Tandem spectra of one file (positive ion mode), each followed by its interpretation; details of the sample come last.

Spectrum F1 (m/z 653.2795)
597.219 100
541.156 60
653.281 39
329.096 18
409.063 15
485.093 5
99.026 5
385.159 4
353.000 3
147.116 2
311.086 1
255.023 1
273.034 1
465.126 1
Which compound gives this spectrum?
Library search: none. Formula candidates: C36H42N2NaO8+ 0.14. Precursor loses C4H8 to 597.219. tR 1634 s.

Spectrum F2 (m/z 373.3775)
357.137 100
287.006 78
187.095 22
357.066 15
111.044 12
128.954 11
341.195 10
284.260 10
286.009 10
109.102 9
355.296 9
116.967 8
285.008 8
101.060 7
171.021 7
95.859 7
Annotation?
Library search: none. No formula scored well. Fragments with one fitting formula: 111.044 C6H7O2+, 101.060 C5H9O2+. tR 1660 s.

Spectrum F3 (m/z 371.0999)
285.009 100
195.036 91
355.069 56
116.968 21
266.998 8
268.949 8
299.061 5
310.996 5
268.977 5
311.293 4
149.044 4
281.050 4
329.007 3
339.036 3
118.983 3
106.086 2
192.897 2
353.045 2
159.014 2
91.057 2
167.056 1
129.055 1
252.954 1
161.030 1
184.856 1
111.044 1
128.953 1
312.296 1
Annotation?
Likely siloxane background ion. Estimated probability 0.95. tR 1672 s.

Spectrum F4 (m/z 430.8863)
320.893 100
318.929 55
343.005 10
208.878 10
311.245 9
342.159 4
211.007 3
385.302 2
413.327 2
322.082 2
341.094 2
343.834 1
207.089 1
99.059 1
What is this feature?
Likely inorganic or metal-containing ion. A better scan would help confirm this. Estimated probability 0.78. tR 1703 s.

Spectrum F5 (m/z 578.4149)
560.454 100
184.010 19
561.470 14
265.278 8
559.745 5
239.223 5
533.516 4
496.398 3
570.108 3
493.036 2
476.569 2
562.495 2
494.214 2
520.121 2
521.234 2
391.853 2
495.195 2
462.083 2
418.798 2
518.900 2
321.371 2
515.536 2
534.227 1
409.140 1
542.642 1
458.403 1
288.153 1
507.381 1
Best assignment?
Ion formula C30H61NO7P+; adduct and structure open. A better scan would help confirm this. Much of the strong signal is not assigned to this ion. tR 1705 s.

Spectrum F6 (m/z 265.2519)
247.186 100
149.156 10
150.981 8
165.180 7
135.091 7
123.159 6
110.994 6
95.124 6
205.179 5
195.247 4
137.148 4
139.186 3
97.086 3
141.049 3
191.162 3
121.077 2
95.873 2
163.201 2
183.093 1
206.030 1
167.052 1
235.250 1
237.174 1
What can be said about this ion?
Ion formula C18H33O+; adduct and structure open. A better scan would help confirm this. Much of the strong signal is not assigned to this ion. tR 1709 s.

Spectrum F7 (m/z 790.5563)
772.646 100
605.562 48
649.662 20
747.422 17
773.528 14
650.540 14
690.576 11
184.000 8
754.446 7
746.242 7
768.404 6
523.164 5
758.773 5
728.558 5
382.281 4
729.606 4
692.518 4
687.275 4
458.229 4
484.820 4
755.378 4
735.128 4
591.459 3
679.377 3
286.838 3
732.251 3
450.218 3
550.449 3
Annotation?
Tentative composition C42H81NO10P+. A better scan would help confirm this. tR 1710 s.

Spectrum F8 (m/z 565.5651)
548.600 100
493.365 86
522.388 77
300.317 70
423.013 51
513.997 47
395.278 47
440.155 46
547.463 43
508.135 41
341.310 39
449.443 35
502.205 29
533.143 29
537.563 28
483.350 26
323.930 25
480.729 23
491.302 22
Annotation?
Ion formula C36H73N2O2+; adduct and structure open. A better scan would help confirm this. tR 1718 s.

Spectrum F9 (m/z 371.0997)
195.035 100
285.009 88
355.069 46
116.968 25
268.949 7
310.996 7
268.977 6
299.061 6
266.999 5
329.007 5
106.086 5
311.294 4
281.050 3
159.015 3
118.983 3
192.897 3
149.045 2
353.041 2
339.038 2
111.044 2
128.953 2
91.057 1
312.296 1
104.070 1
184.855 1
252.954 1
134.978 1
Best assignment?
Likely siloxane background ion. Estimated probability 0.95. tR 1735 s.

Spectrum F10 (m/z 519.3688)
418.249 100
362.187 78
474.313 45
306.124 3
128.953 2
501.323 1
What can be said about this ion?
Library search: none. Formula candidates: C30H52N2O3P+ 0.11. Precursor loses C2H7N to 474.313. tR 1747 s.

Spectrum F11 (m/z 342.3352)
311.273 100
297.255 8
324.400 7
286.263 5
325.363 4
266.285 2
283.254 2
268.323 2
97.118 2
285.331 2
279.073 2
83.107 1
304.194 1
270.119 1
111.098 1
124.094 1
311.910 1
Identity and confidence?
Tentative composition C21H44NO2+. Much of the strong signal is not assigned to this ion. tR 1788 s.

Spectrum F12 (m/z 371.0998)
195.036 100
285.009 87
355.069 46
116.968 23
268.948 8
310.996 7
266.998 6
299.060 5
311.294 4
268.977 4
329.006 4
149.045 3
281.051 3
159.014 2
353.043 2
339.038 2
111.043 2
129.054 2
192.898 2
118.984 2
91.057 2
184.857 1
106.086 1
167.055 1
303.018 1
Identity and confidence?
Likely siloxane background ion. Estimated probability 0.95. tR 1807 s.

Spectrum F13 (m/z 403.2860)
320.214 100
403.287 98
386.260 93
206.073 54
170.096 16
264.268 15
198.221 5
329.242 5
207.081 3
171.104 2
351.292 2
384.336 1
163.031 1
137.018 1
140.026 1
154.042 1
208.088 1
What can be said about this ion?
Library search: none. Formula candidates: C25H40ClN2+ 0.33. Precursor loses NH3 to 386.260. Fragments with one fitting formula: 170.096 C12H12N+. tR 1830 s.

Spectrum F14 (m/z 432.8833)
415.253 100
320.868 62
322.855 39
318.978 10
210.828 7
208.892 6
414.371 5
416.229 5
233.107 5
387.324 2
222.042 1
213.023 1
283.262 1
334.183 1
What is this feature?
Likely inorganic or metal-containing ion. A better scan would help confirm this. Estimated probability 0.74. tR 1846 s.

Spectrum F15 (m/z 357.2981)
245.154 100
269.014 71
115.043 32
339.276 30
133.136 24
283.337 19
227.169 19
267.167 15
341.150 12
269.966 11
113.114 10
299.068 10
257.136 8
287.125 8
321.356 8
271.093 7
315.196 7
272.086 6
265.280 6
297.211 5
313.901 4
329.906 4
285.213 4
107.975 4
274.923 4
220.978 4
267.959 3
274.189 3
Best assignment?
Tentative composition C21H41O4+. A better scan would help confirm this. Much of the strong signal is not assigned to this ion. tR 1847 s.

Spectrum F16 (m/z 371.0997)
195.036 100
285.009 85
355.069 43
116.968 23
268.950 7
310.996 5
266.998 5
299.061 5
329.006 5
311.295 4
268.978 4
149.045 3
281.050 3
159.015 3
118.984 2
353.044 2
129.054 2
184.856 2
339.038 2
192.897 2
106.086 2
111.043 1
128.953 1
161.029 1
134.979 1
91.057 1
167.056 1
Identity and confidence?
Likely siloxane background ion. Estimated probability 0.95. tR 1874 s.

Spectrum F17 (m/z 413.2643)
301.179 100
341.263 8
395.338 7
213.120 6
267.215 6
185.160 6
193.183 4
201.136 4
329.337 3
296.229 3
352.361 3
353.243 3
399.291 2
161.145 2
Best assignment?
Tentative composition C24H38NaO4+. Estimated probability 0.65. tR 1952 s.
Annotated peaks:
301.179 C19H25O3+ (C5H13NaO lost)

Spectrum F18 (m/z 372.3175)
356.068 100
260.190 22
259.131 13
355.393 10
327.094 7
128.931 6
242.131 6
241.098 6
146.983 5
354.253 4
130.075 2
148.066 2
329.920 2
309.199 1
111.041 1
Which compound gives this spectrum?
Tentative composition C22H43O4+. The selected precursor is its M+1 isotope peak. tR 1969 s.

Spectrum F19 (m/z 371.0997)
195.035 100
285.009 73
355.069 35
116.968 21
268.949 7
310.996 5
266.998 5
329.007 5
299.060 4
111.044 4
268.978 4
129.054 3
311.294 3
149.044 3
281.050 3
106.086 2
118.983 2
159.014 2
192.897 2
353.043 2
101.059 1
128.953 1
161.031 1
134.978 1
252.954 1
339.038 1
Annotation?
Likely siloxane background ion. Estimated probability 0.95. tR 1980 s.

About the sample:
Organism: Mus musculus
Mass spectrometer: LTQ Orbitrap Velos
Study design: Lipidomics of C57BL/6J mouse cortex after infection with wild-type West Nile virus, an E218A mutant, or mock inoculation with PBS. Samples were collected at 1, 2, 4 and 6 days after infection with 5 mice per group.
Run details: strain: C57BL/6J; time: 2 days; material: brain cortex; treatment: mock (PBS); extract: MPLEx chloroform/methanol, lipid phase; method: LC-MS/MS lipidomics, positive mode, C18 150 mm
Title: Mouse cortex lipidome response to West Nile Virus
Tags: omics, lipidomics, WNV
Accession: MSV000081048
